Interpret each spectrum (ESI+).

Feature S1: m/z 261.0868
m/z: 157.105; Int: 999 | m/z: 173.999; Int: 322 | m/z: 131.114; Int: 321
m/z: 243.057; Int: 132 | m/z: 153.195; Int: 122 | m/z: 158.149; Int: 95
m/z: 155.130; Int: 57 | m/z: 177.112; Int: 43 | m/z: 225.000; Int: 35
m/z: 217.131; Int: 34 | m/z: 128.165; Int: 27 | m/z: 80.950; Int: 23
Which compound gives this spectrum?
Composition C8H18N2NaO4S+; not identified further. This scan alone may not settle the call. Some main peaks are unassigned, so the spectrum may be mixed. Eluted at 1.9 min.

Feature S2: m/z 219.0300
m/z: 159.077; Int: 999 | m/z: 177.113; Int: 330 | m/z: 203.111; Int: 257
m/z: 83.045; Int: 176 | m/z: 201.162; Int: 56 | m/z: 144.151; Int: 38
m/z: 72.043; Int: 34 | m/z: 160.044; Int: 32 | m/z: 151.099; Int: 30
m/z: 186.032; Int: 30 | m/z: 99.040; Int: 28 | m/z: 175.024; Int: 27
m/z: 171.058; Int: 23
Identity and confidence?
Reads as inorganic or metal-containing ion. This scan alone may not settle the call. Eluted at 1.9 min.

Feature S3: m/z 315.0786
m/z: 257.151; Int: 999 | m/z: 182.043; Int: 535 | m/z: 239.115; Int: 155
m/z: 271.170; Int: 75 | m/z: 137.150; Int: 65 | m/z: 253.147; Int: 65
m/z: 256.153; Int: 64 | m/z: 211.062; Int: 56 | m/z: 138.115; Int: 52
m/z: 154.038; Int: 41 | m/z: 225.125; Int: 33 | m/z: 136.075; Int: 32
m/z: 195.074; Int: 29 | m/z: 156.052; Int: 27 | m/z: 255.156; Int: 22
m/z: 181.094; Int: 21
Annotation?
Composition C10H16N2NaO8+; not identified further. This scan alone may not settle the call. Some main peaks are unassigned, so the spectrum may be mixed. Eluted at 1.9 min.

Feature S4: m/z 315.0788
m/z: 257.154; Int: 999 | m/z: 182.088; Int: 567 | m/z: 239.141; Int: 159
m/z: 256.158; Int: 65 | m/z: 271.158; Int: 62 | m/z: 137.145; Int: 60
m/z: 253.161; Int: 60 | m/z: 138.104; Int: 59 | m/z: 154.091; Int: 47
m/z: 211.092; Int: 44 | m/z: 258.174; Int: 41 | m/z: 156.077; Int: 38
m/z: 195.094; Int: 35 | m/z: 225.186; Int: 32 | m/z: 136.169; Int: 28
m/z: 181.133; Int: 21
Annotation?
Ion formula probably C10H16N2NaO8+. This scan alone may not settle the call. Some main peaks are unassigned, so the spectrum may be mixed. Eluted at 1.9 min.

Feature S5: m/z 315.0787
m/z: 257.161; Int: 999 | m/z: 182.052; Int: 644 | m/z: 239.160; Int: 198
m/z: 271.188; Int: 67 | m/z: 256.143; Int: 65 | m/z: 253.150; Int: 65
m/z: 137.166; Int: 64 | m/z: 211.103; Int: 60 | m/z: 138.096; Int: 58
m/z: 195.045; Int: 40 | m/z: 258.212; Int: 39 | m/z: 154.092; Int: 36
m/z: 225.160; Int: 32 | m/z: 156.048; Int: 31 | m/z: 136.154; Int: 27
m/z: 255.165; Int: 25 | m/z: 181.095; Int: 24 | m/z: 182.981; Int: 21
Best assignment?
Composition C10H16N2NaO8+; not identified further. This scan alone may not settle the call. Some main peaks are unassigned, so the spectrum may be mixed. Eluted at 1.9 min.

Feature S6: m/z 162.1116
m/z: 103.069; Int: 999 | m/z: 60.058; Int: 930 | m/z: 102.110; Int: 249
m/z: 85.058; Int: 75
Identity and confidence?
Ion formula probably C7H16NO3+. This scan alone may not settle the call. Some main peaks are unassigned, so the spectrum may be mixed. Eluted at 1.9 min.

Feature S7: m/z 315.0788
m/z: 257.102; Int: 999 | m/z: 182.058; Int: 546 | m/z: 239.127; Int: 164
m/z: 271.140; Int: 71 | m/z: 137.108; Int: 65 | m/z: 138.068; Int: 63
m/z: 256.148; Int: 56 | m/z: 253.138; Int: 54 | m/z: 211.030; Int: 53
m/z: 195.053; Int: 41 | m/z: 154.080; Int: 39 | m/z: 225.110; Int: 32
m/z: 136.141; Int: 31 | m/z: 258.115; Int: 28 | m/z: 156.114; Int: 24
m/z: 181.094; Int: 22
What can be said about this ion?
Ion formula probably C10H16N2NaO8+. This scan alone may not settle the call. Some main peaks are unassigned, so the spectrum may be mixed. Eluted at 1.9 min.

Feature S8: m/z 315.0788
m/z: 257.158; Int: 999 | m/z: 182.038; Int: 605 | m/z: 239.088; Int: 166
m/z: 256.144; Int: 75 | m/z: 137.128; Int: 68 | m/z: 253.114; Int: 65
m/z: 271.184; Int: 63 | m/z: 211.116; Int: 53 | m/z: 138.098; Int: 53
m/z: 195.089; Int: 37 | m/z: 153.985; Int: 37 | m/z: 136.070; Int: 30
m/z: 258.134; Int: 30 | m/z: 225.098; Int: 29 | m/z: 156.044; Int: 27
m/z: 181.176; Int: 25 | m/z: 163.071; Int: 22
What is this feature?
Ion formula probably C10H16N2NaO8+. This scan alone may not settle the call. Some main peaks are unassigned, so the spectrum may be mixed. Eluted at 2.0 min.

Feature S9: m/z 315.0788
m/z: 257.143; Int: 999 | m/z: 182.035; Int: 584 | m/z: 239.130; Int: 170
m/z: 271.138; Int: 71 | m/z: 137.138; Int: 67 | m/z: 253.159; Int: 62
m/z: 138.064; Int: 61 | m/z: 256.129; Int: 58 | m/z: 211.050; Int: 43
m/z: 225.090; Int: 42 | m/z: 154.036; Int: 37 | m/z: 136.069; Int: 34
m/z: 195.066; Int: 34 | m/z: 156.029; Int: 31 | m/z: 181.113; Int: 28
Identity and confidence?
Ion formula probably C10H16N2NaO8+. This scan alone may not settle the call. Some main peaks are unassigned, so the spectrum may be mixed. Eluted at 2.0 min.

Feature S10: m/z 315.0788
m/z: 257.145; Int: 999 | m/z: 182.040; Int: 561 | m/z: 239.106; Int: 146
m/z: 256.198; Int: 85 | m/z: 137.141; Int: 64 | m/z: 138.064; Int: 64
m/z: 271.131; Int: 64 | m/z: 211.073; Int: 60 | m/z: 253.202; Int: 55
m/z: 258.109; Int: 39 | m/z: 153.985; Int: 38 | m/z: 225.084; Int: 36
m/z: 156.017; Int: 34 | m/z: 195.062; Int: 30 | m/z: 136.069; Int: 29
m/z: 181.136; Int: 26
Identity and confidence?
Ion formula probably C10H16N2NaO8+. This scan alone may not settle the call. Some main peaks are unassigned, so the spectrum may be mixed. Eluted at 2.0 min.

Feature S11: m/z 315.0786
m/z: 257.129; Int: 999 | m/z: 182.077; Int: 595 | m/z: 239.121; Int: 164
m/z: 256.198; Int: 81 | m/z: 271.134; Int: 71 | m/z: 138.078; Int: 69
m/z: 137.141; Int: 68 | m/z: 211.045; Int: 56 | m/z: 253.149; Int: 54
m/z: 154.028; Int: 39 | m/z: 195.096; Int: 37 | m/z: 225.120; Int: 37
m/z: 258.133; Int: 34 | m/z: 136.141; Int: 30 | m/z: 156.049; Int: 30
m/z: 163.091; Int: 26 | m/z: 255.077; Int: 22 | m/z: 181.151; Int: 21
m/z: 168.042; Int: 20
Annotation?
Ion formula probably C10H16N2NaO8+. This scan alone may not settle the call. Some main peaks are unassigned, so the spectrum may be mixed. Eluted at 2.0 min.

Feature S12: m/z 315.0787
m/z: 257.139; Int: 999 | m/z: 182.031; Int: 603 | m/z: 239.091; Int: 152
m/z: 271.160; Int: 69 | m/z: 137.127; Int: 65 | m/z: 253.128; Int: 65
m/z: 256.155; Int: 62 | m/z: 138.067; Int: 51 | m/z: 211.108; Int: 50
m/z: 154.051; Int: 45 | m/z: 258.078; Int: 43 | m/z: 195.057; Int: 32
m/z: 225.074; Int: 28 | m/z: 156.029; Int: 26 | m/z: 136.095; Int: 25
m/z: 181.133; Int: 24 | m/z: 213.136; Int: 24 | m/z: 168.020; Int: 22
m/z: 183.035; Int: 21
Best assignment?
Ion formula probably C10H16N2NaO8+. This scan alone may not settle the call. Some main peaks are unassigned, so the spectrum may be mixed. Eluted at 2.0 min.

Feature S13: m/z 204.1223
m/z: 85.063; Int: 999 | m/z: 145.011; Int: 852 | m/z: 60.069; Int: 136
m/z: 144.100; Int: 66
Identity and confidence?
Composition C9H18NO4+; not identified further. This scan alone may not settle the call. Some main peaks are unassigned, so the spectrum may be mixed. Eluted at 2.0 min.

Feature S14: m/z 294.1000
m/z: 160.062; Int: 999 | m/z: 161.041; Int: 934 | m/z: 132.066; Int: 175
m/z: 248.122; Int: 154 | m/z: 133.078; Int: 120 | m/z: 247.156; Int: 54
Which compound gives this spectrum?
Ion formula probably C10H17N2O8+. The selected precursor is its M+1 isotope peak. Eluted at 2.0 min.

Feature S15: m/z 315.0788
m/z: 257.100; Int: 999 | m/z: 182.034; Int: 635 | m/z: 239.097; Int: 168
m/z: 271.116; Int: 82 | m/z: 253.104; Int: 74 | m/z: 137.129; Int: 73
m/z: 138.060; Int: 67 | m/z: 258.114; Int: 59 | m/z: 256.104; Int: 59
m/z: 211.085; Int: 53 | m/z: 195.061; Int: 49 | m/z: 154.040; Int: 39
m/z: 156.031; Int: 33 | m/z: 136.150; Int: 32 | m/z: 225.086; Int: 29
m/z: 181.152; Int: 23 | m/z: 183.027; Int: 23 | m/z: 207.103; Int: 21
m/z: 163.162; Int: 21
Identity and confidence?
Ion formula probably C10H16N2NaO8+. This scan alone may not settle the call. Some main peaks are unassigned, so the spectrum may be mixed. Eluted at 2.0 min.

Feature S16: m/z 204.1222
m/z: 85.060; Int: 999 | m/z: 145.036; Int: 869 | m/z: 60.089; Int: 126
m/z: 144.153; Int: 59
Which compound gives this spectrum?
Composition C9H18NO4+; not identified further. This scan alone may not settle the call. Some main peaks are unassigned, so the spectrum may be mixed. Eluted at 2.0 min.

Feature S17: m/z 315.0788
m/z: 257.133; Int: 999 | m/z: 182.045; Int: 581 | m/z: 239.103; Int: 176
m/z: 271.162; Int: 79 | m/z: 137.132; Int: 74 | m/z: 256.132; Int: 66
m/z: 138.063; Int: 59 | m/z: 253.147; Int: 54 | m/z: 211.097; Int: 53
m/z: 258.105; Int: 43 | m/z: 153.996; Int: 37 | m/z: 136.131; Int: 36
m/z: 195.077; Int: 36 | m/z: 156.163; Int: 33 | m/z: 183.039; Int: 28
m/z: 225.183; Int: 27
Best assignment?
Ion formula probably C10H16N2NaO8+. Some main peaks are unassigned, so the spectrum may be mixed. Eluted at 2.0 min.

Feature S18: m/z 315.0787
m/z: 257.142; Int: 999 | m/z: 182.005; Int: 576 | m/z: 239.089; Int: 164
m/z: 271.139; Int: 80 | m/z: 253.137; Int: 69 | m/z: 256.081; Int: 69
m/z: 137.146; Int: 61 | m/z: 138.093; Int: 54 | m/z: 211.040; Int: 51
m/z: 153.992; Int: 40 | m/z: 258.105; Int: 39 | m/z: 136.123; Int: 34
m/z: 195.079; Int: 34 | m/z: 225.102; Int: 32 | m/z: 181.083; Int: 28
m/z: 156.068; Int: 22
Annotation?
Ion formula probably C10H16N2NaO8+. This scan alone may not settle the call. Some main peaks are unassigned, so the spectrum may be mixed. Eluted at 2.0 min.

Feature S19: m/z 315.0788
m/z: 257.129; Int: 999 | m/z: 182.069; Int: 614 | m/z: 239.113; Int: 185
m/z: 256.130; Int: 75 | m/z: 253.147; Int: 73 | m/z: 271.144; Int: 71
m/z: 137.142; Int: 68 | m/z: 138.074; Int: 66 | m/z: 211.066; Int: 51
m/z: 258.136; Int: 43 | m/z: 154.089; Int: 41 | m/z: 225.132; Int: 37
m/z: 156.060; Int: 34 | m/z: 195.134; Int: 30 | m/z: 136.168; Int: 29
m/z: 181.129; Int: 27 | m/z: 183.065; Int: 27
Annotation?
Ion formula probably C10H16N2NaO8+. This scan alone may not settle the call. Some main peaks are unassigned, so the spectrum may be mixed. Eluted at 2.1 min.

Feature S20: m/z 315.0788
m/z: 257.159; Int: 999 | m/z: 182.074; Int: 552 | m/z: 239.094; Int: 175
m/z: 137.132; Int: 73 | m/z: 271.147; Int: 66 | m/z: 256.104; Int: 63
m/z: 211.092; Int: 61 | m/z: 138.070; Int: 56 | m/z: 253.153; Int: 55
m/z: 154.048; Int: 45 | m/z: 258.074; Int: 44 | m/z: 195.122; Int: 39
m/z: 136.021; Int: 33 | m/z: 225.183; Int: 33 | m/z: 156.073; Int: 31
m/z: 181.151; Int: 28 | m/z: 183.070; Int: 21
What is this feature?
Ion formula probably C10H16N2NaO8+. This scan alone may not settle the call. Some main peaks are unassigned, so the spectrum may be mixed. Eluted at 2.1 min.

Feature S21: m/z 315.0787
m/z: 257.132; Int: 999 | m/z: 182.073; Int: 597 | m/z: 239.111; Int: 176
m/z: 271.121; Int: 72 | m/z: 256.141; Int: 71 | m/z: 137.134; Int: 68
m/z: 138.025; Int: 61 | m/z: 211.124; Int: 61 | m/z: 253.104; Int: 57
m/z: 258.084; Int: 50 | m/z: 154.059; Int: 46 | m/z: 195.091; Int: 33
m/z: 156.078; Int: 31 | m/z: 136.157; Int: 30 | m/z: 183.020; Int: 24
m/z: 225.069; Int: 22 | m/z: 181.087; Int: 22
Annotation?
Ion formula probably C10H16N2NaO8+. This scan alone may not settle the call. Some main peaks are unassigned, so the spectrum may be mixed. Eluted at 2.1 min.

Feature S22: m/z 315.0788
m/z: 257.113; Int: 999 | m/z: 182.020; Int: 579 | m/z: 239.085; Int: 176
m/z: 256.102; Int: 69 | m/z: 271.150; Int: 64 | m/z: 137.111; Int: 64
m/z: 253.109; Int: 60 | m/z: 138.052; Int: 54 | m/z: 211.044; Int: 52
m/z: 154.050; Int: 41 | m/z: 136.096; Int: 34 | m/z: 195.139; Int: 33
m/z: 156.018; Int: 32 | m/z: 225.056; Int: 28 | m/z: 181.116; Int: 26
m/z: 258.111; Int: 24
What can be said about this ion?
Ion formula probably C10H16N2NaO8+. This scan alone may not settle the call. Some main peaks are unassigned, so the spectrum may be mixed. Eluted at 2.1 min.

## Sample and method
Acquired on: LTQ Orbitrap Velos (Thermo Scientific)
Run type: pooled QC
Data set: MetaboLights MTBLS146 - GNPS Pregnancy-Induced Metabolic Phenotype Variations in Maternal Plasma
Keywords: Homo sapiens
Accession: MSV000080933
